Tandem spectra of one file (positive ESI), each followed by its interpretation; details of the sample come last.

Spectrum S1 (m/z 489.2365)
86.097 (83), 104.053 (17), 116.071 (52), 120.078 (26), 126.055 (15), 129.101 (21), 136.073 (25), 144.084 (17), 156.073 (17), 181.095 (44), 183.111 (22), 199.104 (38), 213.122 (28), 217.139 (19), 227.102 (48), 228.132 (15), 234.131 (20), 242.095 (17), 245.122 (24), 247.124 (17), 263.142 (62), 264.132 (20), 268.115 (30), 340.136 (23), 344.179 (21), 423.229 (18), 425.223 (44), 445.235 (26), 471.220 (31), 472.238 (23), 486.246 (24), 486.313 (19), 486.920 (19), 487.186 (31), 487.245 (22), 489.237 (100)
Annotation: Mass differences fit CH2O2 + H2O to 425.223. Low-mass fragments fit 116.071 C5H10NO2+, 86.097 C5H12N+. Often a marker: 86.097 (leucine or isoleucine immonium); isomers are possible. No formula scored well. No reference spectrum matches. RT = 2.8 min

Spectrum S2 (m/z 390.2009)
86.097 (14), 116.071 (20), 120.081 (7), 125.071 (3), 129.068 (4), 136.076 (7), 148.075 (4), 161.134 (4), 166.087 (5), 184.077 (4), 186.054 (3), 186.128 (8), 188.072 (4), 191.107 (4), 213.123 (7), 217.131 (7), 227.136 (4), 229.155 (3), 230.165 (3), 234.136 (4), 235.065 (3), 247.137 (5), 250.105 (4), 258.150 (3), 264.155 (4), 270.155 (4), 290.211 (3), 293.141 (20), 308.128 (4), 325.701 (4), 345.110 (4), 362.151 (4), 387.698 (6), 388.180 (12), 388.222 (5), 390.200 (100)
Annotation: Tentative composition C20H28N3O5+. This spectrum alone may not be enough to confirm it. (p = 0.69). RT = 2.8 min.
Peaks:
  390.200 C20H28N3O5+ (precursor)
  308.128 C19H18NO3+ loss of CH10N2O2
  293.141 C19H19NO2+•
  290.211 C18H28NO2+ loss of C2N2O3
  270.155 C13H22N2O4+•
  264.155 C10H22N3O5+
  250.105 C13H16NO4+
  234.136 C13H18N2O2+•
  230.165 C14H20N3+
  229.155 C11H21N2O3+
  213.123 C10H17N2O3+
  191.107 C12H15O2+
  186.128 C13H16N+
  186.054 C11H8NO2+
  148.075 C9H10NO+
  136.076 C8H10NO+
  125.071 C6H9N2O+
  120.081 C8H10N+
  116.071 C5H10NO2+
  86.097 C5H12N+

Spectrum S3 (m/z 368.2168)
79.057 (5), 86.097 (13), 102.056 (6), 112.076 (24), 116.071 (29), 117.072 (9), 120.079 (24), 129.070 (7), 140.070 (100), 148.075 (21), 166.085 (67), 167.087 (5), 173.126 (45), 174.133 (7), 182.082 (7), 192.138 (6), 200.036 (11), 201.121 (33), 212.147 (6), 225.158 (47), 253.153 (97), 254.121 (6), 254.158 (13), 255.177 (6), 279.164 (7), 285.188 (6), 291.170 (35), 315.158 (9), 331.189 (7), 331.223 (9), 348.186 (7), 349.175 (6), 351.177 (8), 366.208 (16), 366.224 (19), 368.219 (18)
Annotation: Likely formula C18H29N3O5 ([M+H]+, ion C18H30N3O5+). This scan alone may not settle the call. (p = 0.72). RT = 2.8 min.
Peaks:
  368.219 C18H30N3O5+ (precursor)
  291.170 C16H23N2O3+ loss of C2H7NO2
  253.153 C13H21N2O3+
  225.158 C12H21N2O2+
  201.121 C9H17N2O3+
  192.138 C12H18NO+
  166.085 C9H12NO2+
  148.075 C9H10NO+
  140.070 C7H10NO2+
  129.070 C10H9+
  116.071 C5H10NO2+
  112.076 C6H10NO+
  86.097 C5H12N+

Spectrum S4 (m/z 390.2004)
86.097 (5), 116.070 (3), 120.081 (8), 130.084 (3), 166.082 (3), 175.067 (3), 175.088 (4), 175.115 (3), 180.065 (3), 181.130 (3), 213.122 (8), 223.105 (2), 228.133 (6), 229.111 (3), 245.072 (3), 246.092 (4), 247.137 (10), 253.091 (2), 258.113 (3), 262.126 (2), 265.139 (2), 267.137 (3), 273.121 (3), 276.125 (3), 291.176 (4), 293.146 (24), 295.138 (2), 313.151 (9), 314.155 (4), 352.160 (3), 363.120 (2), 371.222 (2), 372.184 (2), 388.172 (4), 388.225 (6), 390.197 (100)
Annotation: Tentative composition C18H29N3NaO5+. Another ion of the same compound would help confirm this. (p = 0.58). RT = 2.9 min.
Peaks:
  390.197 C18H29N3NaO5+ (precursor)
  313.151 C16H22N2NaO3+ loss of C2H7NO2
  293.146 C13H22N2NaO4+ loss of C5H7NO
  265.139 C13H22NaO4+
  258.113 C15H16NO3+
  228.133 C10H18N3O3+
  223.105 C9H16N2NaO3+
  181.130 C8H18N2NaO+
  180.065 C9H10NO3+
  175.067 C4H12N2NaO4+
  166.082 C4H12N3O4+
  120.081 C8H10N+
  116.070 C5H10NO2+
  86.097 C5H12N+

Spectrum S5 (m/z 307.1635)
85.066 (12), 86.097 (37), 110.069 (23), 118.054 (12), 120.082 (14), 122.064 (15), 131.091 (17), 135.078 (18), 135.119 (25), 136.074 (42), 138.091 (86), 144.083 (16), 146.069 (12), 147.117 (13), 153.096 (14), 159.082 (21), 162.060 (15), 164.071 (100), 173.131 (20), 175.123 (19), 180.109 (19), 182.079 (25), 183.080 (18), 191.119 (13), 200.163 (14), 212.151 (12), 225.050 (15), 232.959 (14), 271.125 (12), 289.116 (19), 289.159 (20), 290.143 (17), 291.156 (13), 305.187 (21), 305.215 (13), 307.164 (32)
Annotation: Tentative composition C16H23N2O4+. This scan alone may not settle the call. RT = 2.9 min

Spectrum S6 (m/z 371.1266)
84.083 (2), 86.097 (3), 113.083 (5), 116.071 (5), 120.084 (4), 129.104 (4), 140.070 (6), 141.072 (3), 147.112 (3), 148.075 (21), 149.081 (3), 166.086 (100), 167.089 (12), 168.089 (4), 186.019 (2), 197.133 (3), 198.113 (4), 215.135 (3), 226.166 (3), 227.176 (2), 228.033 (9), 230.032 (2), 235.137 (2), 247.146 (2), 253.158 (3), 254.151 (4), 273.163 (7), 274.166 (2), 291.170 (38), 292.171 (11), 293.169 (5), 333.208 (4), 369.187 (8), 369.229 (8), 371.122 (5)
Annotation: Mass differences fit SO3 to 291.170. Low-mass fragments fit 116.071 C5H10NO2+. No formula scored well. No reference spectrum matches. RT = 2.9 min

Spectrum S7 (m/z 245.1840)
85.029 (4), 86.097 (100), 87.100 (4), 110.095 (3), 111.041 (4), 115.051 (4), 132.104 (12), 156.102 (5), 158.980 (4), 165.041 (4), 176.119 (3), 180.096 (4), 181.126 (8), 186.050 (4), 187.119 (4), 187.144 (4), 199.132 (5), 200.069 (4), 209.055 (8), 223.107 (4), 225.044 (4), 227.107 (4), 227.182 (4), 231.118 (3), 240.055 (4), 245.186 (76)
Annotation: Likely formula C12H24N2O3 ([M+H]+, ion C12H25N2O3+). RT = 2.9 min

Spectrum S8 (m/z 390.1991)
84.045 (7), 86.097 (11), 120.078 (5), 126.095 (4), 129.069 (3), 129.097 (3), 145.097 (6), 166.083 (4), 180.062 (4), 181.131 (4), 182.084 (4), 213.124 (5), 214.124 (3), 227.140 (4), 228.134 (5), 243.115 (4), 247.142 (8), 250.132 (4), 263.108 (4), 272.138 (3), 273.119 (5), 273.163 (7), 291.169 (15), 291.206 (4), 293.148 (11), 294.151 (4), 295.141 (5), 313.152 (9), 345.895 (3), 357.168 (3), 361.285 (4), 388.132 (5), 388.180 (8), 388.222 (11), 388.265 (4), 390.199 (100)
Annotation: Tentative composition C18H29N3NaO5+. Another ion of the same compound would help confirm this. (p = 0.82). RT = 2.9 min.
Peaks:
  390.199 C18H29N3NaO5+ (precursor)
  291.206 C17H27N2O2+ loss of CH2NNaO3
  273.119 C13H18N2NaO3+
  272.138 C15H18N3O2+
  182.084 C12H10N2+•
  181.131 C8H18N2NaO+
  166.083 C7H13NNaO2+
  145.097 C6H13N2O2+
  129.069 C10H9+
  120.078 C6H11NNa+
  86.097 C5H12N+
  84.045 C4H6NO+

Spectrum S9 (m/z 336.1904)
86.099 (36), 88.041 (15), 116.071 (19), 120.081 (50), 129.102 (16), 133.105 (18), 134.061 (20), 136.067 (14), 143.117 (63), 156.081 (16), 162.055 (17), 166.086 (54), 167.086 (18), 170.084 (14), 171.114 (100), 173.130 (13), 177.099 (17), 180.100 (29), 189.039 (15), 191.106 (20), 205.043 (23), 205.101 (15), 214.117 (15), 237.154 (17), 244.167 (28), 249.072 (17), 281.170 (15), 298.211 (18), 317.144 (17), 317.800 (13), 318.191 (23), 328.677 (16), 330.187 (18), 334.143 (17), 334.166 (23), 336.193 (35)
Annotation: Likely formula C17H25N3O4 ([M+H]+, ion C17H26N3O4+). (p = 0.82). RT = 2.9 min.
Candidates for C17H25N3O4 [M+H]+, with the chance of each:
  Gly-Leu-Phe, CC(C)CC(NC(=O)CN)C(=O)NC(Cc1ccccc1)C(=O)O: 0.19
  Leu-Gly-Phe, CC(C)CC(N)C(=O)NCC(=O)NC(Cc1ccccc1)C(=O)O: 0.10
  Gly-Ile-Phe, CCC(C)C(NC(=O)CN)C(=O)NC(Cc1ccccc1)C(=O)O: 0.06
  Ile-Gly-Phe, CCC(C)C(N)C(=O)NCC(=O)NC(Cc1ccccc1)C(=O)O: 0.04
  other: 0.61
Peaks:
  336.193 C17H26N3O4+ (precursor)
  214.117 C9H16N3O3+
  205.101 C16H13+
  191.106 C12H15O2+
  180.100 C10H14NO2+
  171.114 C8H15N2O2+
  170.084 C11H10N2+•
  166.086 C9H12NO2+
  162.055 C9H8NO2+
  156.081 C11H10N+
  143.117 C7H15N2O+
  129.102 C6H13N2O+
  120.081 C8H10N+
  116.071 C5H10NO2+

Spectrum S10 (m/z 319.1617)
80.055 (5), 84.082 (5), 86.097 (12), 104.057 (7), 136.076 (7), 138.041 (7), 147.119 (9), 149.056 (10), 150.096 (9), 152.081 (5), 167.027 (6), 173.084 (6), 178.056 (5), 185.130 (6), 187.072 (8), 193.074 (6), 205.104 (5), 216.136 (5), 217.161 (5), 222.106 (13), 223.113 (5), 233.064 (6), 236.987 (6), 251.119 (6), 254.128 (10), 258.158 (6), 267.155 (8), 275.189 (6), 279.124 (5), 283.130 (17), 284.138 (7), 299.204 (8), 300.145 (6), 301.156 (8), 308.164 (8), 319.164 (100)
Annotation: Tentative composition C17H23N2O4+. This scan alone may not settle the call. RT = 2.9 min

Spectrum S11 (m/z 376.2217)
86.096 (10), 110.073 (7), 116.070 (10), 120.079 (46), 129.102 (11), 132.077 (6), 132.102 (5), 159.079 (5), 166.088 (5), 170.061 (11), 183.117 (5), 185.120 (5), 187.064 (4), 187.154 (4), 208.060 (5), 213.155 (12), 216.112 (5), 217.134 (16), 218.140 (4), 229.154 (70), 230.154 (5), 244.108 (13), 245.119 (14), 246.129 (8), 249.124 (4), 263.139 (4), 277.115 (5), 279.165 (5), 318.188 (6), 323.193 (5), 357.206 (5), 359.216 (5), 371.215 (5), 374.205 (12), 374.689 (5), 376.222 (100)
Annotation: Tentative composition C20H30N3O4+. (p = 0.61). RT = 2.9 min.
Candidates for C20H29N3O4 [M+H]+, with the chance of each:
  Phe-Pro-Ile, CCC(C)C(NC(=O)C1CCCN1C(=O)C(N)Cc1ccccc1)C(=O)O: 0.21
  CC(C)C(NC(=O)C1CCN(C(=O)C(N)Cc2ccccc2)CC1)C(=O)O: 0.07
  COC(=O)C(NC(=O)C1CCCN1C(=O)C(N)Cc1ccccc1)C(C)C (in silico): 0.03
  other: 0.69
Peaks:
  376.222 C20H30N3O4+ (precursor)
  323.193 C17H27N2O4+ loss of C3H3N
  277.115 C14H17N2O4+ loss of C6H13N
  263.139 C14H19N2O3+
  249.124 C13H17N2O3+
  245.119 C18H15N+•
  244.108 C13H14N3O2+
  230.154 C15H20NO+
  229.154 C11H21N2O3+
  217.134 C13H17N2O+
  216.112 C12H14N3O+
  208.060 C10H10NO4+
  183.117 C14H15+
  159.079 C11H11O+
  132.102 C6H14NO2+
  132.077 C4H10N3O2+
  129.102 C6H13N2O+
  116.070 C5H10NO2+
  86.096 C5H12N+

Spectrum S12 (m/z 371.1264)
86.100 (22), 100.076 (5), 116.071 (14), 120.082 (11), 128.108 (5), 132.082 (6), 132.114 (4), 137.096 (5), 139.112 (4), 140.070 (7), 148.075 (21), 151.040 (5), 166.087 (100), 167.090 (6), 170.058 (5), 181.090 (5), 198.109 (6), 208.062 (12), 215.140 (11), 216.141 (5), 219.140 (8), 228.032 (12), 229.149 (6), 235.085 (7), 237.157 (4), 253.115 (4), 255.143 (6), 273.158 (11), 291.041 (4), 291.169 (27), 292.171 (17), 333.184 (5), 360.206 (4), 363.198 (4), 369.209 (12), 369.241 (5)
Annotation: Mass differences fit SO3 to 291.169. Low-mass fragments fit 116.071 C5H10NO2+. No formula scored well. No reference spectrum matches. RT = 2.9 min

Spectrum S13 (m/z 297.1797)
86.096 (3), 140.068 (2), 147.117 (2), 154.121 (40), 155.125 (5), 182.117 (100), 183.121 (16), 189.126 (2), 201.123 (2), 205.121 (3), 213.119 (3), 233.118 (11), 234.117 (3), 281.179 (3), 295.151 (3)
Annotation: Likely formula C15H24N2O4 ([M+H]+, ion C15H25N2O4+). (p = 0.72). RT = 2.9 min.
Peaks:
  233.118 C14H17O3+ loss of CH8N2O
  182.117 C10H16NO2+
  154.121 C9H16NO+

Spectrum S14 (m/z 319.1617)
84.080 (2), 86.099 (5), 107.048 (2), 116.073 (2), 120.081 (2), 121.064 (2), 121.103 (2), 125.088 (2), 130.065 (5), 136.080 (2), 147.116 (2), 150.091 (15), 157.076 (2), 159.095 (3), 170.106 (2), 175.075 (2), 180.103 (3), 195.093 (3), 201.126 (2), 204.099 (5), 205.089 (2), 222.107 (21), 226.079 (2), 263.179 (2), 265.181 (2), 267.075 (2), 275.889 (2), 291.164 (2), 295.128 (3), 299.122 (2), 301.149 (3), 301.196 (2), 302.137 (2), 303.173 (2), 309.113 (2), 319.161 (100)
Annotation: Tentative formulas, best first: C18H21F2N2O+ (score 0.87, explains 60%); C12H23N4O6+ (score 0.09, explains 60%). If right, neutral C18H20F2N2O, [M+H]+. Under C18H21F2N2O+: fragments: 301.149 C18H19F2N2+, 291.164 C17H21F2N2+, 222.107 C13H14F2N+, 201.126 C14H17O+, 195.093 C10H12FN2O+, 150.091 C9H12NO+, 125.088 C4H11F2N2+, 121.064 C8H9O+, 107.048 C7H7O+, 84.080 C5H10N+. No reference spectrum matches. RT = 2.9 min

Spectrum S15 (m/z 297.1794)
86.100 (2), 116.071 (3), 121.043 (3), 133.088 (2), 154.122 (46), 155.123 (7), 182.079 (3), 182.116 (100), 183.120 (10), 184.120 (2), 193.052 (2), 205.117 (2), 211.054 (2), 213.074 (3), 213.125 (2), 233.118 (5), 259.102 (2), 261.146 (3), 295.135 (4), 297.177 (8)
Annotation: Likely formula C15H24N2O4 ([M+H]+, ion C15H25N2O4+). (p = 0.72). RT = 2.9 min.
Peaks:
  297.177 C15H25N2O4+ (precursor)
  233.118 C14H17O3+ loss of CH8N2O
  182.116 C10H16NO2+
  154.122 C9H16NO+

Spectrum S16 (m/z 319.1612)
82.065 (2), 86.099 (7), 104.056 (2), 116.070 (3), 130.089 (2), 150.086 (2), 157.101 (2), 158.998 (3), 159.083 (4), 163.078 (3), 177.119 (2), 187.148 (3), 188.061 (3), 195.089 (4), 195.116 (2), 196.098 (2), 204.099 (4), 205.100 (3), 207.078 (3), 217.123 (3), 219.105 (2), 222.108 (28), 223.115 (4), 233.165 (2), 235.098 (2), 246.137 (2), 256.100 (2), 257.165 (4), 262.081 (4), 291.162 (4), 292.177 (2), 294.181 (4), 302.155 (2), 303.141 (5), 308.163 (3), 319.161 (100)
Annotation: Low-mass fragments fit 116.070 C5H10NO2+, 82.065 C5H8N+. No formula scored well. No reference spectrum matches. RT = 2.9 min

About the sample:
Organism: Mus musculus
Acquired on: maXis
Preparation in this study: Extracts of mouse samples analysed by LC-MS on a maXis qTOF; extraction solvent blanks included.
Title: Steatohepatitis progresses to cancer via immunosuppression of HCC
